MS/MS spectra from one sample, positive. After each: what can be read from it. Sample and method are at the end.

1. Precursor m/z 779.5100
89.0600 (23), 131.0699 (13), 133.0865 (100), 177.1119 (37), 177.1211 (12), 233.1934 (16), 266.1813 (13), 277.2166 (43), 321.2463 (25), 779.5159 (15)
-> Best ion formula, uncertain: C40H75O14+. This ion alone may not settle the call. Estimated probability 0.59. Elutes at 586 s.

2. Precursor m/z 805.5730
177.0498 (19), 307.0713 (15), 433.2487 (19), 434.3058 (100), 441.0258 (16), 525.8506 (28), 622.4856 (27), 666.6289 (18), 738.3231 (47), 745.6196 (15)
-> Best ion formula, uncertain: C42H82N2O10P+. Estimated probability 0.61. Elutes at 794 s.

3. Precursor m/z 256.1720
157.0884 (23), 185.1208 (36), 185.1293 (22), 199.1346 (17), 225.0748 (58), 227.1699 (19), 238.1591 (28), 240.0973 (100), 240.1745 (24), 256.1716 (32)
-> Best ion formula, uncertain: C17H22NO+. This scan alone may not settle the call. Elutes at 472 s.

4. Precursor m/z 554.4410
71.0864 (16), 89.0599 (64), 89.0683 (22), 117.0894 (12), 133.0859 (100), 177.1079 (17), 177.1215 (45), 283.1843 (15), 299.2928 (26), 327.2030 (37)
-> Best ion formula, uncertain: C32H60NO6+. Estimated probability 0.54. Elutes at 718 s.

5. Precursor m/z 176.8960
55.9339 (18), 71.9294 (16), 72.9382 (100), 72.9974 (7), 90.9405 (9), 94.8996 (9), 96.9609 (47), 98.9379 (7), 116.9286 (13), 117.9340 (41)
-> Reads as inorganic or metal-containing ion. Estimated probability 0.65. Elutes at 1050 s.

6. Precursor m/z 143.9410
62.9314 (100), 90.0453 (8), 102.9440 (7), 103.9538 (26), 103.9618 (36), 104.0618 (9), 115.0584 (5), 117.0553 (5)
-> Reads as inorganic or metal-containing ion. Estimated probability 0.80. Elutes at 993 s.

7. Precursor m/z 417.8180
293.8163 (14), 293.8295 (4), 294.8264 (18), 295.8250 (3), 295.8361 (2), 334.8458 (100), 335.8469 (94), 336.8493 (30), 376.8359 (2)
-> Reads as inorganic or metal-containing ion. Estimated probability 0.80. Elutes at 995 s.

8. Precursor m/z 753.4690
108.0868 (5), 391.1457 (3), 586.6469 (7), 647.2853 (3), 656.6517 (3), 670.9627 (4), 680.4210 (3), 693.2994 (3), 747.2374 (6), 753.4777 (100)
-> Best ion formula, uncertain: C36H74KO13+. This ion alone may not settle the call. Elutes at 637 s.

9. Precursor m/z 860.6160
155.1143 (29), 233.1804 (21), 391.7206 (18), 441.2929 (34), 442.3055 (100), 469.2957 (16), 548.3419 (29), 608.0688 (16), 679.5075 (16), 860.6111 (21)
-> Best ion formula, uncertain: C52H84NaO8+. The selected precursor is its M+1 isotope peak. Elutes at 801 s.

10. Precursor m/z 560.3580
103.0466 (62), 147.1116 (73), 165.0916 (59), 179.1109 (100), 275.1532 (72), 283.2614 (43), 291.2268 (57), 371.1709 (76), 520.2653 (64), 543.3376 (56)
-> Best ion formula, uncertain: C32H50NO7+. This scan alone may not settle the call. Elutes at 609 s.

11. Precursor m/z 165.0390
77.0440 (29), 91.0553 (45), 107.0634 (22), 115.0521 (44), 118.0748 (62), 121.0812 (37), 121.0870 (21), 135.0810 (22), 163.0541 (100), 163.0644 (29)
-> Best ion formula, uncertain: C4H6N4NaO2+. This ion alone may not settle the call. Elutes at 535 s.

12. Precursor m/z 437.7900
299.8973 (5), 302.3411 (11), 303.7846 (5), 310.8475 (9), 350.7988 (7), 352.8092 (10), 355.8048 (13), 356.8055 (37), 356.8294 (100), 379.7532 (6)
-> Reads as inorganic or metal-containing ion. Estimated probability 0.65. Elutes at 995 s.

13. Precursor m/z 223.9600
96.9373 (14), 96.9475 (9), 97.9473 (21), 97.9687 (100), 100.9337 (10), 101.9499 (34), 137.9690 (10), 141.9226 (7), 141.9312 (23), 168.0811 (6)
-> Reads as inorganic or metal-containing ion. Estimated probability 0.65. Elutes at 994 s.

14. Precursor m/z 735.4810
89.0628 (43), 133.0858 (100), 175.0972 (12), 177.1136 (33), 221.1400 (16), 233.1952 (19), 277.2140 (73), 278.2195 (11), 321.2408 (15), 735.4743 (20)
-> Main product ions: 277.2140 C18H29O2+, 177.1136 C8H17O4+, 133.0858 C6H13O3+. [M+H]+ of C38H70O13; a weak lead is CCCCCCCCc1ccc(OCCOCCOCCOCCOCCOCCOCCOCCOCCOCCOCCOCCO)cc1 or something close to it. Estimated probability 0.50. Elutes at 585 s.
Candidates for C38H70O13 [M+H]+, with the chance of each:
CC(C)(C)CC(C)(C)c1ccc(OCCOCCOCCOCCOCCOCCOCCOCCOCCOCCOCCOCCO)cc1: 30%
CCCCCCCCc1ccc(OCCOCCOCCOCCOCCOCCOCCOCCOCCOCCOCCOCCO)cc1: 16%
something else: 54%

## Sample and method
Source given for the study: cover crops
Preparation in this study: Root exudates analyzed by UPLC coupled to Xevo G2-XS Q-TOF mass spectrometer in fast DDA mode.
Material: root exudate
Dataset: CoverCrop RootExudates LCMS/MS DDA
